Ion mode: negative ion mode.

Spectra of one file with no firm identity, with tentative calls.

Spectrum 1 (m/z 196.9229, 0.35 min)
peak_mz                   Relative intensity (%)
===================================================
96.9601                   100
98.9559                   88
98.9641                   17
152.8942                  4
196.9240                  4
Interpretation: Likely inorganic or metal-containing ion. (p = 0.80)

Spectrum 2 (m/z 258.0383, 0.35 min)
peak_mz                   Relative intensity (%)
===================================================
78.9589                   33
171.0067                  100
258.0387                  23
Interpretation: [M-H]- of C6H14NO8P; best candidate, uncertain: glycero-3-phosphoserine, NC(COP(=O)(O)OCC(O)CO)C(=O)O. Likely class: Glycerophospholipids. (p = 0.64).
Peaks:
78.9589 = O3P- (C6H13NO5 lost)
171.0067 = C3H8O6P- (C3H5NO2 lost)
258.0387 = precursor
Chance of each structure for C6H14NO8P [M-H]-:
64% glycero-3-phosphoserine, NC(COP(=O)(O)OCC(O)CO)C(=O)O
5% NC(COP(=O)(O)OC(CO)CO)C(=O)O
31% not listed

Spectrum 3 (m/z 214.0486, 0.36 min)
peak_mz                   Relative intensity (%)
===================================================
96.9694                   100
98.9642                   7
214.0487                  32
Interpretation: Ion C5H13NO6P-, likely [M-H]- of C5H14NO6P; structure open. (p = 0.81).
Peaks:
96.9694 = H2O4P- (C5H11NO2 lost)
214.0487 = precursor
Chance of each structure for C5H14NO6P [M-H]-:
22% glycerol-3-phosphoethanolamine, NCCOP(=O)(O)OCC(O)CO
78% not listed

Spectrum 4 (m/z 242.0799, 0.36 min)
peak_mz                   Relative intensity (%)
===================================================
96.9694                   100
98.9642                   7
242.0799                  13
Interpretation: Ion C7H17NO6P-, likely [M-H]- of C7H18NO6P; structure open. Likely class: Organic phosphoric acids and derivatives. (p = 0.83).
Peaks:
96.9694 = H2O4P- (C7H15NO2 lost)
242.0799 = precursor

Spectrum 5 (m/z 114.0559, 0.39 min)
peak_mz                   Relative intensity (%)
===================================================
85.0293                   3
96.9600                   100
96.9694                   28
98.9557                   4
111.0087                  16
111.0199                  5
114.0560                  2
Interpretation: Tentative composition C5H8NO2-. This ion alone may not settle the call. Some main peaks are unassigned, so the spectrum may be mixed.

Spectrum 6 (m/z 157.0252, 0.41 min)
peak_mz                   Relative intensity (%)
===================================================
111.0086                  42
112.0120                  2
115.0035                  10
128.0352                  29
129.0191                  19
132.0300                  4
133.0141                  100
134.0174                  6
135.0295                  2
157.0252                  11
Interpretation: Ion formula C5H5N2O4-; adduct and structure open. This scan alone may not settle the call. Some main peaks are unassigned, so the spectrum may be mixed.

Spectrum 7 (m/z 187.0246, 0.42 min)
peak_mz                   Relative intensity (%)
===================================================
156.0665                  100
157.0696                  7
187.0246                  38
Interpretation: Ion formula C7H7O6-; adduct and structure open. This scan alone may not settle the call. Some main peaks are unassigned, so the spectrum may be mixed.

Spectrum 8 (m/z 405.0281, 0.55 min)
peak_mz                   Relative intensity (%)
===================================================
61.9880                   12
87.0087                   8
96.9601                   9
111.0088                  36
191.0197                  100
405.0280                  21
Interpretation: Candidate ion formulas, none certain: C10H17N2O11S2- (score 0.85, explains 100%). If C10H17N2O11S2-: peaks explained: 111.0088 C5H3O3-, 96.9601 HO4S-, 87.0087 C3H3O3-. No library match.

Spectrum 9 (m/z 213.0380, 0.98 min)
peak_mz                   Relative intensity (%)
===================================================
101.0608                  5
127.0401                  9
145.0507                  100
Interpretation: Ion C7H10NaO6-, likely [M-H+HCOONa]- of C6H10O4; structure open. This ion alone may not settle the call. (p = 0.85).
Peaks:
101.0608 = C5H9O2- (C2HNaO4 lost)
127.0401 = C6H7O3- (CH3NaO3 lost)
145.0507 = C6H9O4- (CHNaO2 lost)

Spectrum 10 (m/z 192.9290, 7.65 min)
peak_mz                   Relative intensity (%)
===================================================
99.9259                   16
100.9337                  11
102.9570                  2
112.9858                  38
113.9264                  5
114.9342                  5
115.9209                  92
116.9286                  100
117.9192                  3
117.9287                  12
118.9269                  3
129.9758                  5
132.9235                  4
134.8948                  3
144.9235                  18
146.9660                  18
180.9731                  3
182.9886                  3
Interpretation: Likely inorganic or metal-containing ion. (p = 0.80)

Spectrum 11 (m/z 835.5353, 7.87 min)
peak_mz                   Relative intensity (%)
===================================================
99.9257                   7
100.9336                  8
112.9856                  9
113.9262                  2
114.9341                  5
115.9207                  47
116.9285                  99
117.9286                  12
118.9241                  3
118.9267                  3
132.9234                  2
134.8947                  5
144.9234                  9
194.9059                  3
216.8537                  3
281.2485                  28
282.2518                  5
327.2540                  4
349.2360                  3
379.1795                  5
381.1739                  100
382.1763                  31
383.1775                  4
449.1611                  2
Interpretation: Ion formula C43H80O13P-; adduct and structure open. This scan alone may not settle the call.

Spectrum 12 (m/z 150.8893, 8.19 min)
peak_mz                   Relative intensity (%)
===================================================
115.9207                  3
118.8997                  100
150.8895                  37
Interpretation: Likely inorganic or metal-containing ion. This scan alone may not settle the call. (p = 0.78)

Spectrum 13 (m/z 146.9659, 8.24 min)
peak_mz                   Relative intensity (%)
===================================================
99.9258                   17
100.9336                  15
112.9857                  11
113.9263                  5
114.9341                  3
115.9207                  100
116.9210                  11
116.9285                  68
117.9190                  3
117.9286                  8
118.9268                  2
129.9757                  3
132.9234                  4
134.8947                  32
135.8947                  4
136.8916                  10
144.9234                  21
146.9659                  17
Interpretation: Likely inorganic or metal-containing ion. (p = 0.80)

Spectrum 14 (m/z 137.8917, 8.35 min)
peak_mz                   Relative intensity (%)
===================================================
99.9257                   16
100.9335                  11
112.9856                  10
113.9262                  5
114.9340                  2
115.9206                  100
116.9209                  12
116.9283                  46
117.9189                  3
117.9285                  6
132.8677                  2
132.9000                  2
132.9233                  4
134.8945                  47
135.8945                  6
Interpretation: Likely inorganic or metal-containing ion. (p = 0.80)

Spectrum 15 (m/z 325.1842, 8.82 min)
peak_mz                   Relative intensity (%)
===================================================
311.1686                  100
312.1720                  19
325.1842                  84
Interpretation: Ion formula C18H29O3S-; adduct and structure open. (p = 1.00).
Peaks:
311.1686 = C17H27O3S- (CH2 lost)
325.1842 = precursor
